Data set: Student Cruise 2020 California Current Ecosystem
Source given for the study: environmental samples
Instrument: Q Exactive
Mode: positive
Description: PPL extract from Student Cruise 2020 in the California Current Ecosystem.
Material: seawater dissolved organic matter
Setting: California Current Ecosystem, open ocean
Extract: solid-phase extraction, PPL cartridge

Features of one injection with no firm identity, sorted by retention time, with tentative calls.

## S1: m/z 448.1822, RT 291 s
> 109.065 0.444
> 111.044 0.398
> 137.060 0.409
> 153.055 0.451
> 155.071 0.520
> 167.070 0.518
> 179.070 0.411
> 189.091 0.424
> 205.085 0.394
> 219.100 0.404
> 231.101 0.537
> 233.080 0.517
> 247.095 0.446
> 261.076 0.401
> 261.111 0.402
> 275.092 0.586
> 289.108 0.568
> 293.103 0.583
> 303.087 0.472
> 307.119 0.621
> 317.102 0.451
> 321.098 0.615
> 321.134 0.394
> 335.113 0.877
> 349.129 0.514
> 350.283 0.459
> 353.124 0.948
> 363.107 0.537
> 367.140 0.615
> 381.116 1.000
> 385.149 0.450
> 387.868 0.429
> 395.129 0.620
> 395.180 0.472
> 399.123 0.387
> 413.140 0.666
Tentative composition C19H30NO11+. This ion alone may not settle the call.

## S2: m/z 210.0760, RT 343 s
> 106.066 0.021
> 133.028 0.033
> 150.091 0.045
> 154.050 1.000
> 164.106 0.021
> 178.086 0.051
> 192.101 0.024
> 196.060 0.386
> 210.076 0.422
Likely formula C10H11NO4 ([M+H]+, ion C10H12NO4+).

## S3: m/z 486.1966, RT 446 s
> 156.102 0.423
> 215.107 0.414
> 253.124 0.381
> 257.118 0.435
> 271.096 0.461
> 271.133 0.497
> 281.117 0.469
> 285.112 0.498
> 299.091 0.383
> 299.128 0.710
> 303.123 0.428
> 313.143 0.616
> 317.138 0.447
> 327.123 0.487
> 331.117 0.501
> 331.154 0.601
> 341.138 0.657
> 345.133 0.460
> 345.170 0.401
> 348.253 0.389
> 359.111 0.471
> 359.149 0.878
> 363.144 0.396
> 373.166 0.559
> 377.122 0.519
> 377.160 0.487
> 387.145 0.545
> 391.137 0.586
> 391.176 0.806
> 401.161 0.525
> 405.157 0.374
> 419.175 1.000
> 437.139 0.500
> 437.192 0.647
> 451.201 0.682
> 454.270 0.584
Tentative composition C22H32NO11+.

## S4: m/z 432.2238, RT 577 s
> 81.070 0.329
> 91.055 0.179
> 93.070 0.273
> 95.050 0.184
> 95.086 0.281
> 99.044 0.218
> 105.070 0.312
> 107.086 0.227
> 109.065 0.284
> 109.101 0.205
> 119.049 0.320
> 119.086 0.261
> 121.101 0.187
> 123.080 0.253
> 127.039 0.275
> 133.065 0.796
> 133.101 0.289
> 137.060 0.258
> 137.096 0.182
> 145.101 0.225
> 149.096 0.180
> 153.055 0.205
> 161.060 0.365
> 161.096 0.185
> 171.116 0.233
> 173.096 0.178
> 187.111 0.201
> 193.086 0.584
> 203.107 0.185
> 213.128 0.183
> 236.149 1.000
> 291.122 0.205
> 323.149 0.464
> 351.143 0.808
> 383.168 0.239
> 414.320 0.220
Tentative composition C21H30N5O5+. This spectrum alone may not be enough to confirm it.

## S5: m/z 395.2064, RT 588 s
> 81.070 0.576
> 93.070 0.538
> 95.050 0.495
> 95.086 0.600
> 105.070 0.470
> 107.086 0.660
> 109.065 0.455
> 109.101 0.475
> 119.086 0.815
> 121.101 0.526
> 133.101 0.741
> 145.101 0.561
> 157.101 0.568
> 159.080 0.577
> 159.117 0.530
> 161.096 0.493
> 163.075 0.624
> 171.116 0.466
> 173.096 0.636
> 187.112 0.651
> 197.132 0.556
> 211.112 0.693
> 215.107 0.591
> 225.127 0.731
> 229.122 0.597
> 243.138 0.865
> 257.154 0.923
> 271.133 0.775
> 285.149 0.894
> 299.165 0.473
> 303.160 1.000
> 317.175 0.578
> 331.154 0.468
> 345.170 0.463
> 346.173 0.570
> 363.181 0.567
Precursor loses CH4O to 363.181. Likely formula C21H30O7 ([M+H]+, ion C21H31O7+).

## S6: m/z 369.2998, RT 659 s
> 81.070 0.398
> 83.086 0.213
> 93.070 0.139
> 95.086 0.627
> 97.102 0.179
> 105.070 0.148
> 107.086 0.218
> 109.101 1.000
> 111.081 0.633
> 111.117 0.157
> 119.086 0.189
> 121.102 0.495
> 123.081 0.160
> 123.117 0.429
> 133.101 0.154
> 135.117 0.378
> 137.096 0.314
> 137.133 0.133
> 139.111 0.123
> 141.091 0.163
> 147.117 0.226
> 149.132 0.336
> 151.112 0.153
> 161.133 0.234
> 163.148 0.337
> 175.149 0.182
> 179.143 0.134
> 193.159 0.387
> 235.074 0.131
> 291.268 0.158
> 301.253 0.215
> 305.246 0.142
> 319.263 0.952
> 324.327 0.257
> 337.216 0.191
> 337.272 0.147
Likely formula C22H40O4 ([M+H]+, ion C22H41O4+). Likely class: Fatty Acyls.

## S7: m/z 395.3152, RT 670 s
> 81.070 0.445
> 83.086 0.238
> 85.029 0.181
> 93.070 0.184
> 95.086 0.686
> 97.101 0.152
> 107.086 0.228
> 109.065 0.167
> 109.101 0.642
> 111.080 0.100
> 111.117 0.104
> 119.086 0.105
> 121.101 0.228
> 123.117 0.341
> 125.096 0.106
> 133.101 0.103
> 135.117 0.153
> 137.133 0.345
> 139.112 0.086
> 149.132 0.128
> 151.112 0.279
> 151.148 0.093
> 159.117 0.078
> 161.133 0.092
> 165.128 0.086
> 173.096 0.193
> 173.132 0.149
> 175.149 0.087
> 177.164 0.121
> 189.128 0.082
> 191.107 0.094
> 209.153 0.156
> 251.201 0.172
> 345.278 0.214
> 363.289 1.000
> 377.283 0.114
The ion is C24H43O4+.

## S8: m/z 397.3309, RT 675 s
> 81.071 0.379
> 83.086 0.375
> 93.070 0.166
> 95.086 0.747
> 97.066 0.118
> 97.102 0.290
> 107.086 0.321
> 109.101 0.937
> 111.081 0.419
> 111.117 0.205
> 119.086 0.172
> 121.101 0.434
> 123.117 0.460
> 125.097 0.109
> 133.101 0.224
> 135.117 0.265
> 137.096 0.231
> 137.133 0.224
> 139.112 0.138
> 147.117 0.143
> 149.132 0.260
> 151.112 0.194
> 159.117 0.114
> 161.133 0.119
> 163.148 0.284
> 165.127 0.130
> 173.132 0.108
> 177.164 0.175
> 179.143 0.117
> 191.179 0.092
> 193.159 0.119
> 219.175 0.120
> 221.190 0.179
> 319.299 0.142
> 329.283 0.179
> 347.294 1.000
Likely formula C24H44O4 ([M+H]+, ion C24H45O4+). Likely class: Fatty Acyls.
Candidates for C24H44O4 [M+H]+, with the chance of each: dimethyl (E)-docos-11-enedioate, COC(=O)CCCCCCCCCC=CCCCCCCCCCC(=O)OC (0.30) | not listed (0.70)
